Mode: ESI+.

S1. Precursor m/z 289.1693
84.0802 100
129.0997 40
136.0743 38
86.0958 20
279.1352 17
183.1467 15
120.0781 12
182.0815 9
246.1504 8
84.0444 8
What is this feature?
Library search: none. Formula: undetermined. Low-mass fragments fit 86.0958 C5H12N+, 84.0802 C5H10N+, 84.0444 C4H6NO+. Retention time: 1.2 min.

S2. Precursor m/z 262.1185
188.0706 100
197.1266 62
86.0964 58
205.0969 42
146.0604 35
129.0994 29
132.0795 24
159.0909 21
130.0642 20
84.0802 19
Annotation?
[M+H]+ of C13H15N3O3; a weak lead is Glycyl-tryptophan, NCC(=O)NC(Cc1c[nH]c2ccccc12)C(=O)O or something close to it. Retention time: 1.2 min.
Peak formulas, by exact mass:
84.0802 = C5H10N+
86.0964 = C5H12N+
130.0642 = C9H8N+
132.0795 = C9H10N+
146.0604 = C9H8NO+
159.0909 = C10H11N2+
188.0706 = C11H10NO2+ loss of C2H6N2O
205.0969 = C11H13N2O2+ loss of C2H3NO
Structure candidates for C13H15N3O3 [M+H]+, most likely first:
Glycyl-tryptophan, NCC(=O)NC(Cc1c[nH]c2ccccc12)C(=O)O, p=0.66
not listed, p=0.34

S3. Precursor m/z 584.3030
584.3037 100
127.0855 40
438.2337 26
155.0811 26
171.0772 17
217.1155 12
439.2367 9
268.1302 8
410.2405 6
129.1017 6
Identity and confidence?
C25H42N7O9+; most likely C25H41N7O9 as [M+H]+. No structure assigned. Retention time: 1.3 min.
Peak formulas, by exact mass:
127.0855 = C6H11N2O+
155.0811 = C7H11N2O2+
171.0772 = C7H11N2O3+
438.2337 = C20H32N5O6+
584.3037 = C25H42N7O9+ (precursor)

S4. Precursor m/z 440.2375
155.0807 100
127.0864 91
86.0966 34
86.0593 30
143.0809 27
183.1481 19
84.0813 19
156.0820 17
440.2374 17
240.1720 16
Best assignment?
Best ion formula, uncertain: C25H34N3O2S+. This scan alone may not settle the call. Retention time: 1.3 min.
Peak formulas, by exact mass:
84.0813 = C5H10N+
86.0593 = C4H8NO+
86.0966 = C5H12N+
127.0864 = C6H11N2O+
143.0809 = C6H11N2O2+
155.0807 = C7H11N2O2+
183.1481 = C10H19N2O+
440.2374 = C25H34N3O2S+ (precursor)

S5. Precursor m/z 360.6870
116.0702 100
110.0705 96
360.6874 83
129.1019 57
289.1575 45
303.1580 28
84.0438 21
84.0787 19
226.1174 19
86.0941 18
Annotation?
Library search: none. Formula: undetermined. Low-mass fragments fit 116.0702 C5H10NO2+, 84.0438 C4H6NO+. Retention time: 1.3 min.

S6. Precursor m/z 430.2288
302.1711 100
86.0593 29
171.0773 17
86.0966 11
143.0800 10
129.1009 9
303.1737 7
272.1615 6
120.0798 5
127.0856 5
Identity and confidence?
C18H32N5O7+; most likely C18H31N5O7 as [M+H]+. No structure assigned. Class: Carboxylic acids and derivatives. This scan alone may not settle the call. Retention time: 1.3 min.
Peak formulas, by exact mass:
86.0593 = C4H8NO+
86.0966 = C5H12N+
127.0856 = C6H11N2O+
171.0773 = C10H9N3+•
302.1711 = C13H24N3O5+
Structure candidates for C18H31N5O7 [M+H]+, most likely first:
CC(C)CC(NC(=O)CN)C(=O)N1CC(O)CC1C(=O)NCC(=O)NC(C)C(=O)O (in silico), p=0.08
CCC(C)C(NC(=O)CN)C(=O)N1CC(O)CC1C(=O)NCC(=O)NC(C)C(=O)O (in silico), p=0.03
not listed, p=0.89

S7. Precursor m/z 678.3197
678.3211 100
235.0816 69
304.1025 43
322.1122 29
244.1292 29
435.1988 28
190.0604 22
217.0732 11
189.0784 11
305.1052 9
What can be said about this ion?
Best ion formula, uncertain: C29H44N9O10+. Retention time: 1.3 min.
Peak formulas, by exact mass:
189.0784 = C11H11NO2+•
190.0604 = C9H8N3O2+
217.0732 = C12H11NO3+•
678.3211 = C29H44N9O10+ (precursor)

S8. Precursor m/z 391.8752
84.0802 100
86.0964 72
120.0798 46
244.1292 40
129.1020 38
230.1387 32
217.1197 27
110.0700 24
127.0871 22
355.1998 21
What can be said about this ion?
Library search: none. Formula: undetermined. Low-mass fragments fit 127.0871 C6H11N2O+, 86.0964 C5H12N+, 84.0802 C5H10N+. Retention time: 1.3 min.

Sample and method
Source given for the study: Homo sapiens
Instrument: maXis
Method: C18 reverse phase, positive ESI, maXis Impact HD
Setting: aerobic
Extract: SPE, 100% methanol elution
Strain: Klebsiella oxytoca MIT 10-5244
Medium: reinforced clostridial medium
Material: culture supernatant
Data set: HMP cultures full set
Keywords: bacteria, cultures, gut
